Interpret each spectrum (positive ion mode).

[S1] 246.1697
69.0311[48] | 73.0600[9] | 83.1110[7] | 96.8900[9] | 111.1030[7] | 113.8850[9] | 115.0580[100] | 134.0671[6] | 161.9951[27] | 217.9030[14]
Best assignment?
Ion formula probably C12H24NO4+. Much of the strong signal is not assigned to this ion. tR 1275 s.

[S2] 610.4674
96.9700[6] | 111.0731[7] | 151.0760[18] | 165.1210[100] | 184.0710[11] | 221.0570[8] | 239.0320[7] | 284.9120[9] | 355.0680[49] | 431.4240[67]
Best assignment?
Ion formula probably C35H64NO7+. A better scan would help confirm this. Much of the strong signal is not assigned to this ion. tR 1273 s.

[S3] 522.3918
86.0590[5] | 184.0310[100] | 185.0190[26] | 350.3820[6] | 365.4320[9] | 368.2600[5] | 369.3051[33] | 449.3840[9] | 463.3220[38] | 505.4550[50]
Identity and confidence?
Ion formula probably C27H57NO6P+. tR 1277 s.

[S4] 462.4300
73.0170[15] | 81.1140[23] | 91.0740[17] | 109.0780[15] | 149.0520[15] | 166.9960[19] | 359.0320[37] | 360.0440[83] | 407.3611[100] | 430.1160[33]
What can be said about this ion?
Ion formula probably C30H56NO2+. A better scan would help confirm this. Much of the strong signal is not assigned to this ion. tR 1274 s.

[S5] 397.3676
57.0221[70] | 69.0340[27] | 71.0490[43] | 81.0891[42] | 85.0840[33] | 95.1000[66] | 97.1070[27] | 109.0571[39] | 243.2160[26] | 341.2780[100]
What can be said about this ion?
Ion formula probably C25H49O3+. Much of the strong signal is not assigned to this ion. tR 1276 s.

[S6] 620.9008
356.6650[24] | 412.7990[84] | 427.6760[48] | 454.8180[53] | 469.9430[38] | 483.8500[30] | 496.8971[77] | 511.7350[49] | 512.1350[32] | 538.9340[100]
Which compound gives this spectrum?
Reads as inorganic or metal-containing ion. tR 1275 s.

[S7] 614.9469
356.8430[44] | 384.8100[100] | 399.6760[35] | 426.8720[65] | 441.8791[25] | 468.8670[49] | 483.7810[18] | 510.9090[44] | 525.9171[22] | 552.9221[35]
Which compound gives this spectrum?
Reads as inorganic or metal-containing ion. tR 1276 s.

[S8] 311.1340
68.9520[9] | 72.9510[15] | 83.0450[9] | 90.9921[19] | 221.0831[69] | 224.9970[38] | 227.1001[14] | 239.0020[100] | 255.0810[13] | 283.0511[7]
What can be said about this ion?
Reads as siloxane background ion. A better scan would help confirm this. tR 1273 s.

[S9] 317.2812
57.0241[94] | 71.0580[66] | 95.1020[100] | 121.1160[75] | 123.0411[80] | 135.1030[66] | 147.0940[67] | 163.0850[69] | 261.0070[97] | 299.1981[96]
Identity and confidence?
Ion formula probably C20H38NaO+. Another ion of the same compound would help confirm this. tR 1275 s.

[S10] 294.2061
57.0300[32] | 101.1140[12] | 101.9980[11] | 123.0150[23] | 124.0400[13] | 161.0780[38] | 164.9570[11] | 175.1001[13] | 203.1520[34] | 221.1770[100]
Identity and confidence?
Ion formula C17H28NO3+; adduct and structure open. tR 1275 s.

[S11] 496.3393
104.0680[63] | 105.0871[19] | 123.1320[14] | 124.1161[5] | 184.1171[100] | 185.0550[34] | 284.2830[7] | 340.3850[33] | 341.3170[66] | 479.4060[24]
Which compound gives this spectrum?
Ion formula C24H51NO7P+; adduct and structure open. A better scan would help confirm this. Much of the strong signal is not assigned to this ion. tR 1273 s.

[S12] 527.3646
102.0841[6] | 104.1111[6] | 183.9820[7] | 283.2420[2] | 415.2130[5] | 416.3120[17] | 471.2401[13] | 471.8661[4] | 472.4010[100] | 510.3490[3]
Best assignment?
Ion formula probably C33H52O3P+. A better scan would help confirm this. Much of the strong signal is not assigned to this ion. tR 1274 s.

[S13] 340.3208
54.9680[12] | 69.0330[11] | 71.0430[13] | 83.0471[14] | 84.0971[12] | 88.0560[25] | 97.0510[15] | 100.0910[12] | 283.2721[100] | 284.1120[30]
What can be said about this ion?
No confident formula. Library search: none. tR 1275 s.

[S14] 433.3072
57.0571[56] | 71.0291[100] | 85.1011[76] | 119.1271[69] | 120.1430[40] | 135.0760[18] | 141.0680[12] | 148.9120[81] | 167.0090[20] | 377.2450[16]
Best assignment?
Ion formula probably C28H42NaO2+. Another ion of the same compound would help confirm this. tR 1273 s.

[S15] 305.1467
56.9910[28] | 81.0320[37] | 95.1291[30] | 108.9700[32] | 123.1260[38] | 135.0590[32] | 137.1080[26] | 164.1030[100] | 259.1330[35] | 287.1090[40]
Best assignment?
Ion formula probably C14H22N2NaO4+. Another ion of the same compound would help confirm this. tR 1273 s.

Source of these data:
Source: Homo sapiens
Mass spectrometer: Orbitrap Eclipse
Preparation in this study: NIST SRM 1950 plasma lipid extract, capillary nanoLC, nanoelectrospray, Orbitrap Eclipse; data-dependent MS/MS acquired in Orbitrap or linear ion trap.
Method: MS/MS in quadrupole linear ion trap
Material: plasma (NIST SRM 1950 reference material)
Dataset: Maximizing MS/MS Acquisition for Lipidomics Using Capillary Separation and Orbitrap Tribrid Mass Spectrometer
Tags: lipidomics, nanoLC, tribrid instrument
